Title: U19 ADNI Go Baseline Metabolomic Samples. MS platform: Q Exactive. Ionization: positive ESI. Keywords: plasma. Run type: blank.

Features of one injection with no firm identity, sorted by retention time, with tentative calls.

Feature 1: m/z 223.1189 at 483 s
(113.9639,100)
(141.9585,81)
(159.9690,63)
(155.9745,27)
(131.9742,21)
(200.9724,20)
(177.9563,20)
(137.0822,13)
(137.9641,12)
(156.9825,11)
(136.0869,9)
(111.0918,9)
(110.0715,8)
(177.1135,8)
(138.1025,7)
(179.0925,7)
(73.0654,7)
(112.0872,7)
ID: Tentative composition C9H19O6+. The call may need more than this one scan. Some main peaks are unassigned, so the spectrum may be mixed.

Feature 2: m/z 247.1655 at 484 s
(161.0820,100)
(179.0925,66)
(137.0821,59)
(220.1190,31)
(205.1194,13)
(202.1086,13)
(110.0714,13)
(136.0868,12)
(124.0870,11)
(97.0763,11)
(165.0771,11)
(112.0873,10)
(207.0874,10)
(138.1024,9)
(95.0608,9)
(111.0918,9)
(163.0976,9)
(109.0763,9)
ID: Tentative composition C12H19N6+. Another ion of the same compound would help confirm this.
Peaks:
- 95.0608 C5H7N2+
- 97.0763 C5H9N2+
- 109.0763 C6H9N2+
- 110.0714 C5H8N3+
- 111.0918 C6H11N2+
- 112.0873 C5H10N3+
- 124.0870 C6H10N3+
- 136.0868 C7H10N3+
- 137.0821 C6H9N4+
- 138.1024 C7H12N3+
- 161.0820 C8H9N4+
- 163.0976 C8H11N4+
- 202.1086 C10H12N5+
- 205.1194 C9H13N6+

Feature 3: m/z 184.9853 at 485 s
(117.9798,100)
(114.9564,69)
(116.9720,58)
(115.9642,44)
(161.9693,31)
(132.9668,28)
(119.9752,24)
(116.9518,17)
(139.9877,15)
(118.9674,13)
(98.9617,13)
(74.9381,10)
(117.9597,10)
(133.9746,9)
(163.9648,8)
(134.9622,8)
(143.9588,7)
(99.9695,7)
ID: Reads as inorganic or metal-containing ion.

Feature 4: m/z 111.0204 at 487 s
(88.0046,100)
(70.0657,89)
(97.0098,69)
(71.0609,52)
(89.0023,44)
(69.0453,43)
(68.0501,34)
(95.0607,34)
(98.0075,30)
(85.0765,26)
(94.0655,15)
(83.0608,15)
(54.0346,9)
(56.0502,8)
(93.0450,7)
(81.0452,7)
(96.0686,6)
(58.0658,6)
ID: Unknown.

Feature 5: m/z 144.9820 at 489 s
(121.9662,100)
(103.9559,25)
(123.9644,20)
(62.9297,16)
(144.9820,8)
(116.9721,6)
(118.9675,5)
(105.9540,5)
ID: Reads as inorganic or metal-containing ion.

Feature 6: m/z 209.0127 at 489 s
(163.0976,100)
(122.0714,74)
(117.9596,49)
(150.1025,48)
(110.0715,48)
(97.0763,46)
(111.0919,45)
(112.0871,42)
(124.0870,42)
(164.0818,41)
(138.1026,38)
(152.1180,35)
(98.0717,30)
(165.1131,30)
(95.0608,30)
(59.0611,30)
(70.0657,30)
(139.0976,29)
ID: Reads as inorganic or metal-containing ion. This scan alone may not settle the call.

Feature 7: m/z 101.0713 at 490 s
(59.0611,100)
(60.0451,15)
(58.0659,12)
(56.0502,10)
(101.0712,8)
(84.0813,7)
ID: C4H9N2O+; most likely C4H8N2O as [M+H]+. No structure assigned.
Peaks:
- 56.0502 C3H6N+
- 58.0659 C3H8N+
- 59.0611 C2H7N2+
- 60.0451 C2H6NO+
- 101.0712 C4H9N2O+ (precursor)

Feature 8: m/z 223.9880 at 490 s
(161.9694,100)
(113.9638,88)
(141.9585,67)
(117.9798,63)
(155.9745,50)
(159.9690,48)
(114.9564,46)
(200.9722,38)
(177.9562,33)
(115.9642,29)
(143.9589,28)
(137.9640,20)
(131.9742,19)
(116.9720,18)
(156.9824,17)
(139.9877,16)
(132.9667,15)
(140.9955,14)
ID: Reads as inorganic or metal-containing ion.

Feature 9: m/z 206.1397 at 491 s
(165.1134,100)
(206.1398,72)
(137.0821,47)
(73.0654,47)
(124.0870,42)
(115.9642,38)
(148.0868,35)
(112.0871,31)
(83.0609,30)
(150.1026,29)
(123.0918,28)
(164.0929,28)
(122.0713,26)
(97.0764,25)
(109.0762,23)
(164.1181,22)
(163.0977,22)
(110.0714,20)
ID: Tentative composition C10H16N5+. This scan alone may not settle the call.
Peaks:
- 83.0609 C4H7N2+
- 97.0764 C5H9N2+
- 109.0762 C6H9N2+
- 110.0714 C5H8N3+
- 112.0871 C5H10N3+
- 122.0713 C6H8N3+
- 123.0918 C7H11N2+
- 124.0870 C6H10N3+
- 137.0821 C6H9N4+
- 148.0868 C8H10N3+
- 150.1026 C8H12N3+
- 163.0977 C8H11N4+
- 164.0929 C7H10N5+
- 164.1181 C9H14N3+
- 165.1134 C8H13N4+
- 206.1398 C10H16N5+ (precursor)

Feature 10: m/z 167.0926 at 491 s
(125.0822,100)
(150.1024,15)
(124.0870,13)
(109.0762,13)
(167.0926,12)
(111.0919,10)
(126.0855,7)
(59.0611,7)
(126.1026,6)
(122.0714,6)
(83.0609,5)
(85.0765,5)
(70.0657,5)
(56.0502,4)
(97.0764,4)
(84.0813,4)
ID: C7H11N4O+; most likely C7H10N4O as [M+H]+. No structure assigned. Class: Organonitrogen compounds.
Structure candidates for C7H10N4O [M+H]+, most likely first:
- CC(=O)Nc1nc(C)nc(C)n1 (in silico) 9%
- CC(=O)Nc1nnc(C)c(C)n1 (in silico) 5%
- N-(4-amino-2-methylpyrimidin-5-yl)acetamide, CC(=O)Nc1cnc(C)nc1N 4%
- not listed 82%
Peaks:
- 56.0502 C3H6N+
- 59.0611 C2H7N2+
- 70.0657 C4H8N+
- 83.0609 C4H7N2+
- 84.0813 C5H10N+
- 85.0765 C4H9N2+
- 97.0764 C5H9N2+
- 109.0762 C6H9N2+
- 111.0919 C6H11N2+
- 122.0714 C6H8N3+
- 124.0870 C6H10N3+
- 125.0822 C5H9N4+
- 167.0926 C7H11N4O+ (precursor)

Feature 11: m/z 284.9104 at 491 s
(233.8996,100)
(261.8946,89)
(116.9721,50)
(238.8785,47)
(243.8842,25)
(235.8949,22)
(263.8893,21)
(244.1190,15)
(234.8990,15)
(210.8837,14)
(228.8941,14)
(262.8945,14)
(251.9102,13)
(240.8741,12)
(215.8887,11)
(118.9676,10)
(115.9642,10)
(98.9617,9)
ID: Reads as inorganic or metal-containing ion.

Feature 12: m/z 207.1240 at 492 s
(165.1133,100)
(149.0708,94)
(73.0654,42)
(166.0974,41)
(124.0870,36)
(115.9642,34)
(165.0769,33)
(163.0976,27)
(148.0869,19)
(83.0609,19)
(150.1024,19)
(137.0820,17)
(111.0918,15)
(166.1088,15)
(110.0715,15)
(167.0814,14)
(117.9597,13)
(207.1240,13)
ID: Tentative composition C10H15N4O+.
Peaks:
- 73.0654 C4H9O+
- 83.0609 C4H7N2+
- 110.0715 C5H8N3+
- 111.0918 C6H11N2+
- 124.0870 C6H10N3+
- 137.0820 C6H9N4+
- 148.0869 C8H10N3+
- 149.0708 C8H9N2O+
- 150.1024 C8H12N3+
- 163.0976 C8H11N4+
- 165.0769 C7H9N4O+
- 165.1133 C8H13N4+
- 166.0974 C8H12N3O+
- 207.1240 C10H15N4O+ (precursor)

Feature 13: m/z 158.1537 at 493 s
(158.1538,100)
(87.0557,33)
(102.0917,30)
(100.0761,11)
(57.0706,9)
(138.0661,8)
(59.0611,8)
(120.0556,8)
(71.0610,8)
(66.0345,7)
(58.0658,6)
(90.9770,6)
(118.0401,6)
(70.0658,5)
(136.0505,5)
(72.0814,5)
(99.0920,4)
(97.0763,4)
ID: C9H20NO+; most likely C9H19NO as [M+H]+. No structure assigned.

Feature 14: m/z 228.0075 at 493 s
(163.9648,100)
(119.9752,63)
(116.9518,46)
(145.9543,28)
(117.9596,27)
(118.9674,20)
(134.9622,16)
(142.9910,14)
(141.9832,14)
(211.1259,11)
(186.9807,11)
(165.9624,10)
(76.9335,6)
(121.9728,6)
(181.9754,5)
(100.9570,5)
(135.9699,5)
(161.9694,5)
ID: Reads as inorganic or metal-containing ion.

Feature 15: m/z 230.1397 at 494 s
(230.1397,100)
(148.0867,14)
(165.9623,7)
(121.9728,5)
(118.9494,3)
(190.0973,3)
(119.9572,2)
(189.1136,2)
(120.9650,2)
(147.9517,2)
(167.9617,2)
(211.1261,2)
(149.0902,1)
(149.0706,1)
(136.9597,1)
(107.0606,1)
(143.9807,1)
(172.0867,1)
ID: Composition C12H16N5+; not identified further. This scan alone may not settle the call.
